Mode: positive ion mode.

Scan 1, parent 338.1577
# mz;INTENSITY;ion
154.120;4;C7H17NNaO+
166.124;6;
185.043;2;C8H9O5+
248.125;24;C12H19NNaO3+ (loss of C3H6O3)
249.129;3;
278.136;3;C13H21NNaO4+ (loss of C2H4O2)
282.097;3;
302.137;4;
320.146;5;C15H23NNaO5+ (loss of H2O)
338.158;100;precursor
Result: Likely formula C15H25NO6 ([M+Na]+, ion C15H25NNaO6+). This ion alone may not settle the call. (p = 0.73). RT = 217 s

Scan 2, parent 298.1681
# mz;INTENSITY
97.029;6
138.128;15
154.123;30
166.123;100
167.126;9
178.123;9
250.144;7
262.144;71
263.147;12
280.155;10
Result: By mass alone: 166.123 C10H16NO+, 154.123 C9H16NO+, 138.128 C9H16N+, 97.029 C5H5O2+. RT = 218 s

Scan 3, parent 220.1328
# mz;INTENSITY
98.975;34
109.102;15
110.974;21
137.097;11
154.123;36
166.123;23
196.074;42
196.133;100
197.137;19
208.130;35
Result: Best ion formula, uncertain: C13H18NO2+. RT = 201 s

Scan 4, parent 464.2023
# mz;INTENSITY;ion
130.065;32;C9H8N+
144.080;50;C10H10N+
170.060;27;C11H8NO+
171.076;39;C7H11N2O3+
210.091;34;C14H12NO+
240.100;66;C12H16O5+•
258.111;64;C15H16NO3+
276.122;43;C15H18NO4+
285.123;64;C16H17N2O3+
303.134;100;C16H19N2O4+
Result: Likely formula C22H29N3O8 ([M+H]+, ion C22H30N3O8+). (p = 0.89). RT = 195 s.
Possible structures for C22H29N3O8 [M+H]+ (probability): O=C(CNC(Cc1c[nH]c2ccccc12)C(=O)N1CCCC1C(=O)O)C(O)C(O)C(O)CO (in silico) (0.08); NC(Cc1cn(C2OC(CO)C(O)C(O)C2O)c2ccccc12)C(=O)N1CCCC1C(=O)O (in silico) (0.03); something else (0.89)

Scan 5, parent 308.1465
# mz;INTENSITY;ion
110.072;8;
117.033;11;C8H5O+
145.027;49;C9H5O2+
146.028;10;
177.054;100;
178.056;14;
185.103;7;
239.151;7;
290.145;8;
308.146;85;precursor
Result: Best ion formula, uncertain: C14H23NNaO5+. (p = 0.54). RT = 191 s

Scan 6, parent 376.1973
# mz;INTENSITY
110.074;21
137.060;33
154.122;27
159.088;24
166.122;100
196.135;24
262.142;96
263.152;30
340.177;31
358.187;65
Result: Neutral losses: H2O to 358.187, 2 H2O to 340.177, C6H12O6 to 196.135. By mass alone: 154.122 C9H16NO+, 137.060 C8H9O2+. RT = 191 s

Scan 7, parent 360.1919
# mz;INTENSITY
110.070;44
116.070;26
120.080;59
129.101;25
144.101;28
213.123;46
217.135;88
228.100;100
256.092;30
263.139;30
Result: Best ion formula, uncertain: C19H26N3O4+. RT = 187 s

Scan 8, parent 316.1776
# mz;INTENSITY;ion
137.096;4;C9H13O+
138.127;8;C9H16N+
154.123;36;C9H16NO+
166.123;50;C10H16NO+
167.125;4;
192.138;4;
196.134;100;C11H18NO2+
197.136;10;
220.133;22;C13H18NO2+ (loss of C2H8O4)
262.143;8;C15H20NO3+ (loss of 3 H2O)
Result: Likely formula C15H25NO6 ([M+H]+, ion C15H26NO6+). (p = 0.86). RT = 199 s

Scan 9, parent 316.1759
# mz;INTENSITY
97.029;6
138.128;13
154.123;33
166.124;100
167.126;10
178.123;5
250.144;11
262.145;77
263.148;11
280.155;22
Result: Likely formula C15H25NO6 ([M+H]+, ion C15H26NO6+). RT = 221 s

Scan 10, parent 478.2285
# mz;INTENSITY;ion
154.122;34;C9H16NO+
166.123;100;C10H16NO+
167.126;12;
250.144;76;C14H20NO3+
251.146;13;
262.143;40;C15H20NO3+
263.145;8;
280.154;76;C15H22NO4+
281.157;12;
298.164;47;C15H24NO5+
Result: Tentatively O=C1CC2(CCCCC2)CN1CC1(O)OC(CO)C(OC2OC(CO)C(O)C(O)C2O)C1O or a related isomer (C21H35NO11, [M+H]+). Likely class: Organooxygen compounds. (p = 0.50). RT = 207 s.
Possible structures for C21H35NO11 [M+H]+ (probability): O=C1CC2(CCCCC2)CN1CC1(O)OC(CO)C(OC2OC(CO)C(O)C(O)C2O)C1O (0.39); O=C1CC2(CCCCC2)CN1CC1(O)OCC(O)C(OC2OC(CO)C(O)C(O)C2O)C1O (0.08); O=C1CC2(CCCCC2)CN1C1OC(CO)C(OC2OC(CO)C(O)C(O)C2O)C(O)C1O (0.06); something else (0.47)

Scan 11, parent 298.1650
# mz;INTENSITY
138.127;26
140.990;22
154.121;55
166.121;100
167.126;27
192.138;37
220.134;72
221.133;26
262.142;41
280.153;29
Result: Best ion formula, uncertain: C15H24NO5+. RT = 200 s

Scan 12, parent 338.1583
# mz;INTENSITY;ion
154.123;4;C9H16NO+
166.122;4;C10H16NO+
185.040;5;
208.133;3;C12H18NO2+
248.125;20;C12H19NNaO3+ (loss of C3H6O3)
249.128;4;
278.136;3;C13H21NNaO4+ (loss of C2H4O2)
302.137;7;
320.146;4;C15H23NNaO5+ (loss of H2O)
338.158;100;precursor
Result: Best ion formula, uncertain: C15H25NNaO6+. This ion alone may not settle the call. (p = 0.66). RT = 218 s

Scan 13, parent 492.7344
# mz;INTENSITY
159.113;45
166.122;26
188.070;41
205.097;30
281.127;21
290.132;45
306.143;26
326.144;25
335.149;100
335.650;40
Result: By mass alone: 166.122 C10H16NO+. RT = 220 s

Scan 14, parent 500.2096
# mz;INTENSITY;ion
120.077;3;C6H11NNa+
166.123;6;C10H16NO+
248.125;20;C12H19NNaO3+
275.074;11;
276.074;4;
278.135;5;C13H21NNaO4+
324.108;4;
338.156;18;C15H25NNaO6+
347.090;5;
500.210;100;precursor
Result: Likely formula C21H35NO11 ([M+Na]+, ion C21H35NNaO11+). Likely class: Organooxygen compounds. This ion alone may not settle the call. (p = 0.85). RT = 208 s

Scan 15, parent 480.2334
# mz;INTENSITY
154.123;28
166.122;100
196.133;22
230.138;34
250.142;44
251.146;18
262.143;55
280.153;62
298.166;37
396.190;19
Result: By mass alone: 166.122 C10H16NO+. RT = 204 s

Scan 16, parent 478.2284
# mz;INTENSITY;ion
154.122;85;C9H16NO+
166.122;95;C10H16NO+
196.133;100;C11H18NO2+
220.132;55;C13H18NO2+
250.144;53;C14H20NO3+
262.144;62;C15H20NO3+
280.154;98;C15H22NO4+
298.163;77;C15H24NO5+
316.177;53;
442.212;35;
Result: Likely formula C21H35NO11 ([M+H]+, ion C21H36NO11+). (p = 0.73). RT = 195 s.
Possible structures for C21H35NO11 [M+H]+ (probability): O=C1CC2(CCCCC2)CN1CC1(O)OC(CO)C(OC2OC(CO)C(O)C(O)C2O)C1O (0.23); O=C1CC2(CCCCC2)CN1CC1(O)OCC(O)C(OC2OC(CO)C(O)C(O)C2O)C1O (0.13); O=C1CC2(CCCCC2)CN1C1OC(CO)C(OC2OC(CO)C(O)C(O)C2O)C(O)C1O (0.03); something else (0.61)

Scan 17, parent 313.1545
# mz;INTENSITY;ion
97.029;4;C5H5O2+
120.081;3;
138.128;10;C9H16N+
154.123;29;C9H16NO+
166.123;100;C10H16NO+
206.153;4;
250.144;12;
262.144;35;
280.155;18;
298.165;3;
Result: Tentatively Phe-Phe, NC(Cc1ccccc1)C(=O)NC(Cc1ccccc1)C(=O)O or a related isomer (C18H20N2O3, [M+H]+). This scan alone may not settle the call. (p = 0.52). RT = 227 s.
Possible structures for C18H20N2O3 [M+H]+ (probability): Phe-Phe, NC(Cc1ccccc1)C(=O)NC(Cc1ccccc1)C(=O)O (0.52); Cc1ccc(NC(=O)NC(Cc2ccccc2)C(=O)O)cc1C (0.09); something else (0.39)

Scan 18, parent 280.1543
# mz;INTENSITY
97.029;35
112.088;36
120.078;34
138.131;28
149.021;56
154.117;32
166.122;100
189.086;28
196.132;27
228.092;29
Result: Best ion formula, uncertain: C15H22NO4+. Possibly formed in the source. Some main peaks are unassigned, so the spectrum may be mixed. RT = 198 s

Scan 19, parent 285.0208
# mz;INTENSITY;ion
92.049;16;C6H6N+ (*c1ccc(N)cc1)
108.044;100;C6H6NO+
109.047;6;
130.016;11;C4H5ClN3+ (*Nc1ccc(Cl)nn1)
132.013;4;
154.123;4;
156.011;92;C6H6NO2S+ (*S(=O)(=O)c1ccc(N)cc1)
157.014;5;
158.007;3;
184.074;3;
Result: [M+H]+ of C10H9ClN4O2S, probably Sulfachloropyridazine, Nc1ccc(S(=O)(=O)Nc2ccc(Cl)nn2)cc1. Likely class: Benzene and substituted derivatives. (p = 0.90). RT = 213 s.
Possible structures for C10H9ClN4O2S [M+H]+ (probability): Sulfachloropyridazine, Nc1ccc(S(=O)(=O)Nc2ccc(Cl)nn2)cc1 (0.90); Sulfaclozine, Nc1ccc(S(=O)(=O)Nc2cncc(Cl)n2)cc1 (0.04); something else (0.06)

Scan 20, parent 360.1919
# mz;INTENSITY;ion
98.060;4;
116.070;23;C5H10NO2+
120.081;51;C8H10N+
121.083;5;
146.060;4;
201.124;11;
213.123;100;C10H17N2O3+
214.128;15;
217.133;22;C13H17N2O+
245.126;12;
Result: Likely Phe-Pro-Pro, NC(Cc1ccccc1)C(=O)N1CCCC1C(=O)N1CCCC1C(=O)O or a close isomer (C19H25N3O4, [M+H]+). Likely class: Polypeptides. (p = 0.74). RT = 207 s.
Possible structures for C19H25N3O4 [M+H]+ (probability): Phe-Pro-Pro, NC(Cc1ccccc1)C(=O)N1CCCC1C(=O)N1CCCC1C(=O)O (0.74); something else (0.26)

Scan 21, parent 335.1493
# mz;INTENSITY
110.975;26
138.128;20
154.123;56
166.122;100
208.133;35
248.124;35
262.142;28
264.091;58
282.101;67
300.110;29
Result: By mass alone: 166.122 C10H16NO+, 154.123 C9H16NO+, 138.128 C9H16N+. RT = 220 s

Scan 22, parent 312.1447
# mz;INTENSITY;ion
95.084;7;
110.070;8;
138.127;9;C9H16N+
154.124;35;
166.123;100;C10H16NO+
167.126;9;
250.140;13;
262.144;18;
280.156;15;
294.135;12;
Result: Best ion formula, uncertain: C15H22NO6+. This ion alone may not settle the call. (p = 0.80). RT = 234 s

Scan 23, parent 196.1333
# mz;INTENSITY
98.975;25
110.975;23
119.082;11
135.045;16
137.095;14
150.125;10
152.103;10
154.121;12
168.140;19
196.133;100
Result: The ion is C11H18NO2+. RT = 199 s

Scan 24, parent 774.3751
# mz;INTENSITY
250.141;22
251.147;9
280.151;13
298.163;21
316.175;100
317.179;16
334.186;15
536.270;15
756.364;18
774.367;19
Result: Neutral losses: H2O to 756.364. RT = 187 s

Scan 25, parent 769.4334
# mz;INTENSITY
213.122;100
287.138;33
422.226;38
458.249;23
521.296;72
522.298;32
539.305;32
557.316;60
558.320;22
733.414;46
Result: Neutral losses: 2 H2O to 733.414. RT = 210 s

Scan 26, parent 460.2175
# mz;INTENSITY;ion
154.123;24;C9H16NO+
166.122;100;C10H16NO+
167.126;13;
221.128;14;
232.134;11;C14H18NO2+
250.143;60;C14H20NO3+
262.143;35;C15H20NO3+
280.153;49;C15H22NO4+
281.158;11;
298.164;28;C15H24NO5+
Result: Best ion formula, uncertain: C21H34NO10+. (p = 0.89). RT = 206 s.
Possible structures for C21H35NO11 [M+H-H2O]+ (probability): O=C1CC2(CCCCC2)CN1CC1(O)OC(CO)C(OC2OC(CO)C(O)C(O)C2O)C1O (0.13); something else (0.87)

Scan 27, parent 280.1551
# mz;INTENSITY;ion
97.028;10;C5H5O2+
137.097;10;
138.127;24;C9H16N+
154.121;17;
166.123;100;C10H16NO+
167.124;11;
178.122;11;C11H16NO+
228.092;11;
234.129;10;
262.143;31;C15H20NO3+ (loss of H2O)
Result: The ion is C15H22NO4+. This scan alone may not settle the call. (p = 0.95). RT = 219 s

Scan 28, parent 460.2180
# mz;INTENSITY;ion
154.122;53;C9H16NO+
166.122;100;C10H16NO+
167.124;12;
221.125;13;
250.143;54;C14H20NO3+
251.144;13;
262.144;49;C15H20NO3+
280.152;56;C15H22NO4+
281.155;13;
298.165;25;C15H24NO5+
Result: Best ion formula, uncertain: C21H34NO10+. (p = 0.89). RT = 207 s.
Possible structures for C21H35NO11 [M+H-H2O]+ (probability): O=C1CC2(CCCCC2)CN1CC1(O)OC(CO)C(OC2OC(CO)C(O)C(O)C2O)C1O (0.13); something else (0.87)

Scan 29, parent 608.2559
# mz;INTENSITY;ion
145.056;12;
195.074;13;
205.060;13;C10H9N2O3+
223.073;19;C13H9N3O+•
285.116;15;
302.149;100;C16H20N3O3+
303.153;27;
524.211;17;
525.220;14;
554.220;19;
Result: Best ion formula, uncertain: C27H38N5O11+. This ion alone may not settle the call. (p = 0.57). RT = 195 s

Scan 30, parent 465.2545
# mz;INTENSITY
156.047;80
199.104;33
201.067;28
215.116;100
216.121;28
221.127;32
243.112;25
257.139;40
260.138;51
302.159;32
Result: No annotation. RT = 206 s

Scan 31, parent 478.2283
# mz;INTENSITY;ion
154.122;33;C9H16NO+
166.122;100;C10H16NO+
167.125;14;
232.133;10;C14H18NO2+
250.143;77;C14H20NO3+
251.147;11;
262.143;47;C15H20NO3+
280.154;76;C15H22NO4+
281.158;13;
298.165;56;C15H24NO5+
Result: Tentatively O=C1CC2(CCCCC2)CN1CC1(O)OC(CO)C(OC2OC(CO)C(O)C(O)C2O)C1O or a related isomer (C21H35NO11, [M+H]+). Likely class: Organooxygen compounds. (p = 0.50). RT = 209 s.
Possible structures for C21H35NO11 [M+H]+ (probability): O=C1CC2(CCCCC2)CN1CC1(O)OC(CO)C(OC2OC(CO)C(O)C(O)C2O)C1O (0.39); O=C1CC2(CCCCC2)CN1CC1(O)OCC(O)C(OC2OC(CO)C(O)C(O)C2O)C1O (0.08); O=C1CC2(CCCCC2)CN1C1OC(CO)C(OC2OC(CO)C(O)C(O)C2O)C(O)C1O (0.06); something else (0.47)

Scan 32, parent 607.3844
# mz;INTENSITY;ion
169.134;33;C9H17N2O+
197.129;81;C10H17N2O2+
198.131;9;
213.124;100;C10H17N2O3+
214.126;10;
296.197;84;C15H26N3O3+
297.200;14;
367.270;10;C19H35N4O3+
395.265;25;C20H35N4O4+
396.268;6;
Result: Tentatively CC(C)C(NC(=O)C1CCCN1)C(=O)NC(C(=O)NC(C(=O)N1CCCC1C(=O)N1CCCC1C(=O)O)C(C)C)C(C)C or a related isomer (C30H50N6O7, [M+H]+). Likely class: Polypeptides. (p = 0.65). RT = 213 s.
Possible structures for C30H50N6O7 [M+H]+ (probability): CC(C)C(NC(=O)C1CCCN1)C(=O)NC(C(=O)NC(C(=O)N1CCCC1C(=O)N1CCCC1C(=O)O)C(C)C)C(C)C (0.65); CC(C)C(N)C(=O)N1CCCC1C(=O)NC(C(=O)NC(C(=O)N1CCCC1C(=O)N1CCCC1C(=O)O)C(C)C)C(C)C (in silico) (0.04); something else (0.31)

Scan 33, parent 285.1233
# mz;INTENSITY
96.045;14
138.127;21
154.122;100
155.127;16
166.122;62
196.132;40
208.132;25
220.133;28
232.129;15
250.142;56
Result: Best ion formula, uncertain: C16H17N2O3+. This ion alone may not settle the call. RT = 194 s

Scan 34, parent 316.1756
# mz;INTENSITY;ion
97.028;6;C5H5O2+
138.128;13;C9H16N+
154.122;29;C9H16NO+
166.123;100;C10H16NO+
167.126;12;
250.143;13;C14H20NO3+ (loss of CH6O3)
262.144;38;C15H20NO3+ (loss of 3 H2O)
263.146;6;
280.154;19;C15H22NO4+ (loss of 2 H2O)
281.157;4;
Result: Likely formula C15H25NO6 ([M+H]+, ion C15H26NO6+). (p = 0.85). RT = 229 s.
Possible structures for C15H25NO6 [M+H]+ (probability): O=C(CN1CC2(CCCCC2)CC1=O)C(O)C(O)C(O)CO (in silico) (0.15); something else (0.85)

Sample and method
The study covers: Homo sapiens, Rattus norvegicus
Mass spectrometer: maXis
Preparation in this study: Stool extracts, C18 reversed-phase UHPLC, Bruker maXis Impact QTOF, positive polarity LC-MS/MS.
Material: stool
Method: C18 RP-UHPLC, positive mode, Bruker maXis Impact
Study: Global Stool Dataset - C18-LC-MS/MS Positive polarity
